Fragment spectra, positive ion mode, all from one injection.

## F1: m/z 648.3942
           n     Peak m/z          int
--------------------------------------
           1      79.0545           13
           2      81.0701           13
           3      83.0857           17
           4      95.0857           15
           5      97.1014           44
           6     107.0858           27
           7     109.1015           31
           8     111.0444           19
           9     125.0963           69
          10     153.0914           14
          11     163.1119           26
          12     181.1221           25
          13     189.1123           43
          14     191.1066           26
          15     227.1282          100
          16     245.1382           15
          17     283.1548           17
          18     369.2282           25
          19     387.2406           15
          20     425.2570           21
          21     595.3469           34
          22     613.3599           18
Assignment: Ion C32H58NO12+, likely [M+NH4]+ of C32H54O12; structure open. RT = 311 s.
Peaks: 79.0545 C6H7+; 81.0701 C6H9+; 83.0857 C6H11+; 95.0857 C7H11+; 97.1014 C7H13+; 107.0858 C8H11+; 109.1015 C8H13+; 111.0444 C6H7O2+; 153.0914 C9H13O2+; 163.1119 C11H15O+; 181.1221 C11H17O2+; 189.1123 C9H17O4+; 191.1066 C12H15O2+; 227.1282 C12H19O4+; 245.1382 C12H21O5+; 283.1548 C15H23O5+; 369.2282 C20H33O6+; 595.3469 C32H51O10+ loss of 2 H2O + NH3; 613.3599 C32H53O11+ loss of H2O + NH3

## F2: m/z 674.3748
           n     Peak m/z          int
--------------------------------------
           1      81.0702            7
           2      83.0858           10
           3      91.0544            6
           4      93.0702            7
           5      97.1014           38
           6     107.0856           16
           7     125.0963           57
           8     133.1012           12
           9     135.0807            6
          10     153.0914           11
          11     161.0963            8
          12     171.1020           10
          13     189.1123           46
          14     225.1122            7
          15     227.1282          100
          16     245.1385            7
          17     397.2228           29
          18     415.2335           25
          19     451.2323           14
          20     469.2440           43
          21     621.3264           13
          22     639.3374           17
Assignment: Losses from the precursor: H2O + NH3 to 639.3374. Candidate ion formulas, none certain: C33H56NO13+ (100% of fragment height). Top candidate: [M+NH4]+ of C33H52O13. If C33H56NO13+: main product ions: 639.3374 C33H51O12+, 621.3264 C33H49O11+, 469.2440 C24H37O9+, 451.2323 C24H35O8+, 415.2335 C21H35O8+, 397.2228 C21H33O7+, 245.1385 C12H21O5+, 227.1282 C12H19O4+, 225.1122 C12H17O4+, 189.1123 C9H17O4+, 171.1020 C9H15O3+, 161.0963 C11H13O+, 153.0914 C9H13O2+, 107.0856 C8H11+, 97.1014 C7H13+, 93.0702 C7H9+, 91.0544 C7H7+, 83.0858 C6H11+, 81.0702 C6H9+. RT = 322 s

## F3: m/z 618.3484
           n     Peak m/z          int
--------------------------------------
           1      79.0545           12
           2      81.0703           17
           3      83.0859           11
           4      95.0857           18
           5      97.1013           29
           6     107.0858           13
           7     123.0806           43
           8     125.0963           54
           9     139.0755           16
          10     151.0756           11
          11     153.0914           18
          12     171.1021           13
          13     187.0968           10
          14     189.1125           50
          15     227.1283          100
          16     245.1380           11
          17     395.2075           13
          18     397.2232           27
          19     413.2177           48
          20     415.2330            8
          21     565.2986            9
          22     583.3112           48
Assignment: Losses from the precursor: H2O + NH3 to 583.3112. Candidate ion formulas, none certain: C30H52NO12+ (100% of fragment height). If C30H52NO12+: assigned ions: 583.3112 C30H47O11+, 415.2330 C21H35O8+, 413.2177 C21H33O8+, 397.2232 C21H33O7+, 395.2075 C21H31O7+, 245.1380 C12H21O5+, 227.1283 C12H19O4+, 189.1125 C9H17O4+, 187.0968 C9H15O4+, 171.1021 C9H15O3+, 153.0914 C9H13O2+, 151.0756 C9H11O2+, 139.0755 C8H11O2+, 107.0858 C8H11+, 97.1013 C7H13+, 95.0857 C7H11+, 83.0859 C6H11+, 81.0703 C6H9+, 79.0545 C6H7+. RT = 307 s

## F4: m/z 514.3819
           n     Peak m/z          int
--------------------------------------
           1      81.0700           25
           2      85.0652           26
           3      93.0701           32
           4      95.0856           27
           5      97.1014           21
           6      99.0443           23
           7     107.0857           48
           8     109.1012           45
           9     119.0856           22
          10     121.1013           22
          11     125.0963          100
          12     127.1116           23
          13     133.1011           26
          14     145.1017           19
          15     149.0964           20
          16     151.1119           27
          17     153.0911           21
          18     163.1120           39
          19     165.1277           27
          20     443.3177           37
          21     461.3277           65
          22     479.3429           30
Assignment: By mass alone: 165.1277 C11H17O+, 163.1120 C11H15O+, 151.1119 C10H15O+, 149.0964 C10H13O+, 145.1017 C11H13+, 119.0856 C9H11+, 109.1012 C8H13+, 107.0857 C8H11+, 99.0443 C5H7O2+, 97.1014 C7H13+, 95.0856 C7H11+, 93.0701 C7H9+, 85.0652 C5H9O+, 81.0700 C6H9+. RT = 322 s

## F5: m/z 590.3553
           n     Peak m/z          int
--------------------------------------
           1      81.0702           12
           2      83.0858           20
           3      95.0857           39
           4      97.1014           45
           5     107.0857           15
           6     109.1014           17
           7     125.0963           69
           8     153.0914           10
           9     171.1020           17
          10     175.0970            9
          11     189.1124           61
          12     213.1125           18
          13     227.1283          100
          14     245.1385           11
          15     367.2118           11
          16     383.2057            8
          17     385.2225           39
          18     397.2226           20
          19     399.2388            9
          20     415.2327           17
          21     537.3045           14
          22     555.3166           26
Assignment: Ion formula probably C29H52NO11+. This ion alone may not settle the call. RT = 318 s.
Peaks: 81.0702 C6H9+; 83.0858 C6H11+; 95.0857 C7H11+; 97.1014 C7H13+; 107.0857 C8H11+; 109.1014 C8H13+; 153.0914 C9H13O2+; 171.1020 C9H15O3+; 175.0970 C8H15O4+; 189.1124 C9H17O4+; 213.1125 C11H17O4+; 227.1283 C12H19O4+; 245.1385 C12H21O5+; 367.2118 C20H31O6+; 383.2057 C20H31O7+; 385.2225 C20H33O7+; 397.2226 C21H33O7+ loss of C8H19NO4; 399.2388 C21H35O7+ loss of C8H17NO4; 415.2327 C21H35O8+ loss of C8H17NO3; 537.3045 C29H45O9+ loss of 2 H2O + NH3; 555.3166 C29H47O10+ loss of H2O + NH3

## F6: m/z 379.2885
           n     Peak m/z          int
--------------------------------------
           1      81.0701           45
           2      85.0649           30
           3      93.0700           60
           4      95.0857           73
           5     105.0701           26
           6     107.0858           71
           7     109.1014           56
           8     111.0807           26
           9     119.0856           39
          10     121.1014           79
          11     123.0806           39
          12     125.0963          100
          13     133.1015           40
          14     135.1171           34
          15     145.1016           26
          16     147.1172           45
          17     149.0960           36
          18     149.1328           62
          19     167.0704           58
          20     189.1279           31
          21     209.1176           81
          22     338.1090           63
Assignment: By mass alone: 149.1328 C11H17+, 147.1172 C11H15+, 145.1016 C11H13+, 135.1171 C10H15+, 119.0856 C9H11+, 111.0807 C7H11O+, 109.1014 C8H13+, 107.0858 C8H11+, 105.0701 C8H9+, 95.0857 C7H11+, 93.0700 C7H9+, 85.0649 C5H9O+, 81.0701 C6H9+. RT = 324 s

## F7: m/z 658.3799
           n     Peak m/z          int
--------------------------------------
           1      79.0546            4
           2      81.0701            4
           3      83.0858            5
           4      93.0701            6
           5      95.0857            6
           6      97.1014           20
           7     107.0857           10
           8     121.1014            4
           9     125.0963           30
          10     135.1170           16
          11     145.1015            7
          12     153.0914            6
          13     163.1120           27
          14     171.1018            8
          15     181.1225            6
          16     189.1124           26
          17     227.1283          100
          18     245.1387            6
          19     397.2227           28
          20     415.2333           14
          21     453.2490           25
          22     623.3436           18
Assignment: Ion C33H56NO12+, likely [M+NH4]+ of C33H52O12; structure open. This scan alone may not settle the call. RT = 333 s.
Peaks: 79.0546 C6H7+; 83.0858 C6H11+; 93.0701 C7H9+; 95.0857 C7H11+; 97.1014 C7H13+; 107.0857 C8H11+; 135.1170 C10H15+; 145.1015 C11H13+; 153.0914 C9H13O2+; 163.1120 C11H15O+; 171.1018 C9H15O3+; 181.1225 C11H17O2+; 189.1124 C9H17O4+; 227.1283 C12H19O4+; 245.1387 C12H21O5+; 397.2227 C21H33O7+; 415.2333 C21H35O8+; 453.2490 C24H37O8+; 623.3436 C33H51O11+ loss of H2O + NH3

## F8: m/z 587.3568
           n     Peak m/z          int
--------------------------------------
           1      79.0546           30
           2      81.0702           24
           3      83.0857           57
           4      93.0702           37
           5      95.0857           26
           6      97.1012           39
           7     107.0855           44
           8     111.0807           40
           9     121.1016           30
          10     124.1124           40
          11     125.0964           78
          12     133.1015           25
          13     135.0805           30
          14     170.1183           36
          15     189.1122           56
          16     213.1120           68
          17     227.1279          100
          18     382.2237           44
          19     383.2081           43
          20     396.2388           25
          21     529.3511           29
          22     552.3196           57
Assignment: Losses from the precursor: H2O + NH3 to 552.3196. By mass alone: 170.1183 C9H16NO2+, 124.1124 C8H14N+, 111.0807 C7H11O+, 107.0855 C8H11+, 97.1012 C7H13+, 95.0857 C7H11+, 93.0702 C7H9+, 83.0857 C6H11+, 81.0702 C6H9+, 79.0546 C6H7+. Candidate ion formulas, none certain: C29H51N2O10+ (100% of fragment height). RT = 322 s

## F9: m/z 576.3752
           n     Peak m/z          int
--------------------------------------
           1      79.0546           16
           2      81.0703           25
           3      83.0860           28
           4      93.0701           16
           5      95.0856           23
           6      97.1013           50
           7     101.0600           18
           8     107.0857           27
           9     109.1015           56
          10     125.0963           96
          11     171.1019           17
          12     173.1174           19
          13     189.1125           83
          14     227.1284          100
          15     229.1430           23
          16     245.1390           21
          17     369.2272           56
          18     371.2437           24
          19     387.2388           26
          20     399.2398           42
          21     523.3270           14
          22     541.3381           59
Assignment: Ion formula probably C29H54NO10+. RT = 332 s.
Peaks: 79.0546 C6H7+; 81.0703 C6H9+; 83.0860 C6H11+; 93.0701 C7H9+; 95.0856 C7H11+; 97.1013 C7H13+; 101.0600 C5H9O2+; 107.0857 C8H11+; 109.1015 C8H13+; 171.1019 C9H15O3+; 173.1174 C9H17O3+; 189.1125 C9H17O4+; 227.1284 C12H19O4+; 229.1430 C12H21O4+; 245.1390 C12H21O5+; 369.2272 C20H33O6+; 371.2437 C20H35O6+; 387.2388 C20H35O7+ loss of C9H19NO3; 399.2398 C21H35O7+ loss of C8H19NO3; 523.3270 C29H47O8+ loss of 2 H2O + NH3; 541.3381 C29H49O9+ loss of H2O + NH3

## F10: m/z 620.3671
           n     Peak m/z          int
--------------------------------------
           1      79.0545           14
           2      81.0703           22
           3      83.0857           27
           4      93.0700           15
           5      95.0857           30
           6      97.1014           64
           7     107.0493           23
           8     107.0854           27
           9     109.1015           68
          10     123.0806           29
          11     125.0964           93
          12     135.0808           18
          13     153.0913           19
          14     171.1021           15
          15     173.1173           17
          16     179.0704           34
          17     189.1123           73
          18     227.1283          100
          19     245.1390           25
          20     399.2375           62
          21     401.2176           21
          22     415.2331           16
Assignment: Ion formula probably C30H54NO12+. RT = 322 s.
Peaks: 79.0545 C6H7+; 81.0703 C6H9+; 83.0857 C6H11+; 93.0700 C7H9+; 95.0857 C7H11+; 97.1014 C7H13+; 107.0493 C7H7O+; 107.0854 C8H11+; 109.1015 C8H13+; 153.0913 C9H13O2+; 171.1021 C9H15O3+; 173.1173 C9H17O3+; 179.0704 C10H11O3+; 189.1123 C9H17O4+; 227.1283 C12H19O4+; 245.1390 C12H21O5+; 399.2375 C21H35O7+; 401.2176 C20H33O8+; 415.2331 C21H35O8+

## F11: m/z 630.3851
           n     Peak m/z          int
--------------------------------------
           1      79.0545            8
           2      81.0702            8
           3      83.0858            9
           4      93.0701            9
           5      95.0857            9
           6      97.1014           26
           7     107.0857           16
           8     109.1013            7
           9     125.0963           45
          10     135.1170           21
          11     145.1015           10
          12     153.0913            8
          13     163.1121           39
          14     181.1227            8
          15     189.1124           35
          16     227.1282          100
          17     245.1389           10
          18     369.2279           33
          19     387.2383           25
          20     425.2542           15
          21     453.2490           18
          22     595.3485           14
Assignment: Ion C32H56NO11+, likely [M+NH4]+ of C32H52O11; structure open. RT = 329 s.
Peaks: 79.0545 C6H7+; 81.0702 C6H9+; 83.0858 C6H11+; 93.0701 C7H9+; 95.0857 C7H11+; 97.1014 C7H13+; 107.0857 C8H11+; 109.1013 C8H13+; 135.1170 C10H15+; 145.1015 C11H13+; 153.0913 C9H13O2+; 163.1121 C11H15O+; 181.1227 C11H17O2+; 189.1124 C9H17O4+; 227.1282 C12H19O4+; 245.1389 C12H21O5+; 369.2279 C20H33O6+; 387.2383 C20H35O7+; 425.2542 C23H37O7+; 453.2490 C24H37O8+ loss of C8H19NO3; 595.3485 C32H51O10+ loss of H2O + NH3

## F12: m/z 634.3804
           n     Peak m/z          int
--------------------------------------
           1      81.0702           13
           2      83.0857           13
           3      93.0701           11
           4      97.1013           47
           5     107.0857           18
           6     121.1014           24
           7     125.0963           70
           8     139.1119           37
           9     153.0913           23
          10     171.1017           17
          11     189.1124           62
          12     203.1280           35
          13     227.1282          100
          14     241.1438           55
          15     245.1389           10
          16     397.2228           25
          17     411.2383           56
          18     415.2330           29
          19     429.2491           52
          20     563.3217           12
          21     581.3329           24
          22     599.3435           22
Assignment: Ion formula probably C31H56NO12+. RT = 323 s.
Peaks: 81.0702 C6H9+; 83.0857 C6H11+; 93.0701 C7H9+; 97.1013 C7H13+; 107.0857 C8H11+; 139.1119 C9H15O+; 153.0913 C9H13O2+; 171.1017 C9H15O3+; 189.1124 C9H17O4+; 203.1280 C10H19O4+; 227.1282 C12H19O4+; 241.1438 C13H21O4+; 245.1389 C12H21O5+; 397.2228 C21H33O7+; 411.2383 C22H35O7+; 415.2330 C21H35O8+; 429.2491 C22H37O8+; 563.3217 C31H47O9+ loss of H9NO3; 581.3329 C31H49O10+ loss of 2 H2O + NH3; 599.3435 C31H51O11+ loss of H2O + NH3

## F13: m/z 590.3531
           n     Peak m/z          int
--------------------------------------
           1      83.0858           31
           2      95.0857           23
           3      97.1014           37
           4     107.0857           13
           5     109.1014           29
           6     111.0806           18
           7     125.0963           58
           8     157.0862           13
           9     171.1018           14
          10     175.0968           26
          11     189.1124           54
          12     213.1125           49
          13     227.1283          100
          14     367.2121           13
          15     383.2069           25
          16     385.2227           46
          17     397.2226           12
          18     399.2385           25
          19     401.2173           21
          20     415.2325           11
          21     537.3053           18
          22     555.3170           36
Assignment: Losses from the precursor: H2O + NH3 to 555.3170. By mass alone: 171.1018 C9H15O3+, 157.0862 C8H13O3+, 111.0806 C7H11O+, 109.1014 C8H13+, 107.0857 C8H11+, 97.1014 C7H13+, 95.0857 C7H11+, 83.0858 C6H11+. Candidate ion formulas, none certain: C29H52NO11+ (100% of fragment height). RT = 324 s

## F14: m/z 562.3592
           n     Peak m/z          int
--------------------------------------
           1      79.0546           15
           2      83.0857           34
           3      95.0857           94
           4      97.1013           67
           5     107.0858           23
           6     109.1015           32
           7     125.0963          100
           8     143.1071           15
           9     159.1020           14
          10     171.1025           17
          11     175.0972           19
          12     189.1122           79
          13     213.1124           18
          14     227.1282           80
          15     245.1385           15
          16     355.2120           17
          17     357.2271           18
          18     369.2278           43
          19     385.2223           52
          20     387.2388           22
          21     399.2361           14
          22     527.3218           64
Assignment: Ion formula probably C28H52NO10+. RT = 314 s.
Peaks: 79.0546 C6H7+; 83.0857 C6H11+; 95.0857 C7H11+; 97.1013 C7H13+; 107.0858 C8H11+; 109.1015 C8H13+; 143.1071 C8H15O2+; 159.1020 C8H15O3+; 171.1025 C9H15O3+; 175.0972 C8H15O4+; 189.1122 C9H17O4+; 213.1124 C11H17O4+; 227.1282 C12H19O4+; 245.1385 C12H21O5+; 355.2120 C19H31O6+; 357.2271 C19H33O6+; 369.2278 C20H33O6+ loss of C8H19NO4; 385.2223 C20H33O7+ loss of C8H19NO3; 387.2388 C20H35O7+ loss of C8H17NO3; 527.3218 C28H47O9+ loss of H2O + NH3

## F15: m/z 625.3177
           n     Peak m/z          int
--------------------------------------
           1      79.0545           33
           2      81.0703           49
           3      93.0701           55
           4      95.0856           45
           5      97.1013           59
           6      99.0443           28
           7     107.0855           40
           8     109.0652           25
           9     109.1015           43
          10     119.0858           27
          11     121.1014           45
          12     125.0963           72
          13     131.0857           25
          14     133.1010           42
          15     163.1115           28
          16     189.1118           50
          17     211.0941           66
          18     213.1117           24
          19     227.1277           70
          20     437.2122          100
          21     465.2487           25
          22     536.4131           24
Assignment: By mass alone: 131.0857 C10H11+, 119.0858 C9H11+, 109.1015 C8H13+, 109.0652 C7H9O+, 107.0855 C8H11+, 99.0443 C5H7O2+, 97.1013 C7H13+, 95.0856 C7H11+, 93.0701 C7H9+, 81.0703 C6H9+, 79.0545 C6H7+. RT = 315 s

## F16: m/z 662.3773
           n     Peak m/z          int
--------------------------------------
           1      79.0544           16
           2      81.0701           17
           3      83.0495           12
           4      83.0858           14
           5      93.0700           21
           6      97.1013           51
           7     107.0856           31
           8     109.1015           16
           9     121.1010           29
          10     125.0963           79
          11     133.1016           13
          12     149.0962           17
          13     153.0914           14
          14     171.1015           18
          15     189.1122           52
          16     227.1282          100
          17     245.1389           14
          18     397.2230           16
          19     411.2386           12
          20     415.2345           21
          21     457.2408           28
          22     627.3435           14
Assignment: By mass alone: 149.0962 C10H13O+, 109.1015 C8H13+, 107.0856 C8H11+, 97.1013 C7H13+, 93.0700 C7H9+, 83.0858 C6H11+, 83.0495 C5H7O+, 81.0701 C6H9+, 79.0544 C6H7+. Candidate ion formulas, none certain: C32H56NO13+ (91% of fragment height). RT = 318 s

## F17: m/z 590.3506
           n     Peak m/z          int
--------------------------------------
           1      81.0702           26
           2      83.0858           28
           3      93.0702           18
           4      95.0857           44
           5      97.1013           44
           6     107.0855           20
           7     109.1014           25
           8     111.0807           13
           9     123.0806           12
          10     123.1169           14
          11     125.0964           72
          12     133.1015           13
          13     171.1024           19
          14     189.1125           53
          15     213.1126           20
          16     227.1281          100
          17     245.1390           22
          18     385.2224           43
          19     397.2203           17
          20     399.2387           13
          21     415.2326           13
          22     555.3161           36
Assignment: By mass alone: 171.1024 C9H15O3+, 123.1169 C9H15+, 111.0807 C7H11O+, 109.1014 C8H13+, 107.0855 C8H11+, 97.1013 C7H13+, 95.0857 C7H11+, 93.0702 C7H9+, 83.0858 C6H11+, 81.0702 C6H9+. RT = 316 s

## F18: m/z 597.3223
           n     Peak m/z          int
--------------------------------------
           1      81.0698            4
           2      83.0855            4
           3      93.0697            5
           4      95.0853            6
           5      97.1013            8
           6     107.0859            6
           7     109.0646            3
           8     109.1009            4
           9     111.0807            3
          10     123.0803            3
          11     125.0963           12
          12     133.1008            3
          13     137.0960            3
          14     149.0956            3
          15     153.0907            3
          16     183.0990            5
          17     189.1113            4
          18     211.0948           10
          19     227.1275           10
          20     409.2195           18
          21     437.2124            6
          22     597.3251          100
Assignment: Ion formula probably C29H50NaO11+. RT = 309 s.
Peaks: 81.0698 C6H9+; 83.0855 C6H11+; 93.0697 C7H9+; 95.0853 C7H11+; 97.1013 C7H13+; 107.0859 C8H11+; 109.0646 C7H9O+; 109.1009 C8H13+; 111.0807 C7H11O+; 137.0960 C9H13O+; 149.0956 C10H13O+; 153.0907 C9H13O2+; 183.0990 C8H16NaO3+; 211.0948 C9H16NaO4+; 227.1275 C12H19O4+; 409.2195 C20H34NaO7+ loss of C9H16O4; 597.3251 C29H50NaO11+ (precursor)

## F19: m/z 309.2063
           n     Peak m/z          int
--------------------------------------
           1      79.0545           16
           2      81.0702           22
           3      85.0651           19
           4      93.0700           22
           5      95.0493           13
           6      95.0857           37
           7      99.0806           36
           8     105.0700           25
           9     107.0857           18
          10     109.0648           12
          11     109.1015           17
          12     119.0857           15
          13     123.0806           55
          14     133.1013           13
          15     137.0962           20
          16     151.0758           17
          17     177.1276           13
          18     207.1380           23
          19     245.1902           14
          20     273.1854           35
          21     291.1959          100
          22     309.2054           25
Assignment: Tentatively the lipid FA 18:4;O2 (C18H28O4, [M+H]+). RT = 320 s.
Peaks: 79.0545 C6H7+; 81.0702 C6H9+; 85.0651 C5H9O+; 93.0700 C7H9+; 95.0493 C6H7O+; 95.0857 C7H11+; 99.0806 C6H11O+; 105.0700 C8H9+; 107.0857 C8H11+; 109.0648 C7H9O+; 109.1015 C8H13+; 119.0857 C9H11+ loss of C9H18O4; 137.0962 C9H13O+ loss of C9H16O3; 151.0758 C9H11O2+ loss of C9H18O2; 177.1276 C12H17O+ loss of C6H12O3; 207.1380 C13H19O2+ loss of C5H10O2; 245.1902 C17H25O+ loss of CH2O2 + H2O; 273.1854 C18H25O2+ loss of 2 H2O; 291.1959 C18H27O3+ loss of H2O; 309.2054 C18H29O4+ (precursor)

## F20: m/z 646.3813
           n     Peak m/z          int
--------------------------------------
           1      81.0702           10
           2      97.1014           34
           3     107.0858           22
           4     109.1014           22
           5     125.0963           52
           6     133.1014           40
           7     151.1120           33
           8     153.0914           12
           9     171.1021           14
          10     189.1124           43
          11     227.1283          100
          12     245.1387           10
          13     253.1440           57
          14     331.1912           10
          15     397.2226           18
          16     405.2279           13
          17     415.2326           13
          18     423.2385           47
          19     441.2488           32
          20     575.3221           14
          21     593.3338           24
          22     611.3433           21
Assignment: Ion formula probably C32H56NO12+. This ion alone may not settle the call. RT = 329 s.
Peaks: 81.0702 C6H9+; 97.1014 C7H13+; 107.0858 C8H11+; 109.1014 C8H13+; 151.1120 C10H15O+; 153.0914 C9H13O2+; 171.1021 C9H15O3+; 189.1124 C9H17O4+; 227.1283 C12H19O4+; 245.1387 C12H21O5+; 253.1440 C14H21O4+; 331.1912 C20H27O4+; 397.2226 C21H33O7+; 415.2326 C21H35O8+; 423.2385 C23H35O7+; 441.2488 C23H37O8+; 575.3221 C32H47O9+ loss of H9NO3; 593.3338 C32H49O10+ loss of 2 H2O + NH3; 611.3433 C32H51O11+ loss of H2O + NH3

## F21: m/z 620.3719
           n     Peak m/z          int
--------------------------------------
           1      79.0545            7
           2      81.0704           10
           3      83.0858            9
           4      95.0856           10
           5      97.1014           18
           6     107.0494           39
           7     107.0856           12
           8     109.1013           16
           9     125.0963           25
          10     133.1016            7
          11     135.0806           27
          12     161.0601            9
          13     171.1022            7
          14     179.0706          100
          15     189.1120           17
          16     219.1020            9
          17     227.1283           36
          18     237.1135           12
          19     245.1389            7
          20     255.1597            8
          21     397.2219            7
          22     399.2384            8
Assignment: Candidate ion formulas, none certain: C34H55NO7P+ (100% of fragment height). If C34H55NO7P+: peaks explained: 255.1597 C14H23O4+, 237.1135 C13H17O4+, 227.1283 C12H19O4+, 219.1020 C13H15O3+, 189.1120 C9H17O4+, 179.0706 C10H11O3+, 171.1022 C9H15O3+, 161.0601 C10H9O2+, 109.1013 C8H13+, 107.0856 C8H11+, 107.0494 C7H7O+, 97.1014 C7H13+, 95.0856 C7H11+, 83.0858 C6H11+, 81.0704 C6H9+, 79.0545 C6H7+. RT = 317 s

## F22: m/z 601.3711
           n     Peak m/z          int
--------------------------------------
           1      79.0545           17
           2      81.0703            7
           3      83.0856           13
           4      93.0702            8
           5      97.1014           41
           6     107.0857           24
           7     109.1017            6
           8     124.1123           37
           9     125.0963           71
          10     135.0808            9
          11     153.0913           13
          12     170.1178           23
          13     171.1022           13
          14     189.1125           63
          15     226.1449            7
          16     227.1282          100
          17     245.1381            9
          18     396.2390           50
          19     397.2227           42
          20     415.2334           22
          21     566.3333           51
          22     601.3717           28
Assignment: Ion formula probably C30H53N2O10+. RT = 332 s.
Peaks: 79.0545 C6H7+; 81.0703 C6H9+; 83.0856 C6H11+; 93.0702 C7H9+; 97.1014 C7H13+; 107.0857 C8H11+; 109.1017 C8H13+; 124.1123 C8H14N+; 153.0913 C9H13O2+; 170.1178 C9H16NO2+; 171.1022 C9H15O3+; 189.1125 C9H17O4+; 226.1449 C12H20NO3+; 227.1282 C12H19O4+; 245.1381 C12H21O5+; 396.2390 C21H34NO6+; 397.2227 C21H33O7+; 415.2334 C21H35O8+ loss of C9H18N2O2; 566.3333 C30H48NO9+ loss of H2O + NH3; 601.3717 C30H53N2O10+ (precursor)

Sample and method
Study organism: Homo sapiens
Instrument: Q Exactive
Preparation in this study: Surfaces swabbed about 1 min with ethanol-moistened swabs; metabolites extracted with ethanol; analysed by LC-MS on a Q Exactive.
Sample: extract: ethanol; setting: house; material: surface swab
Title: Homechem LCMS data
Accession: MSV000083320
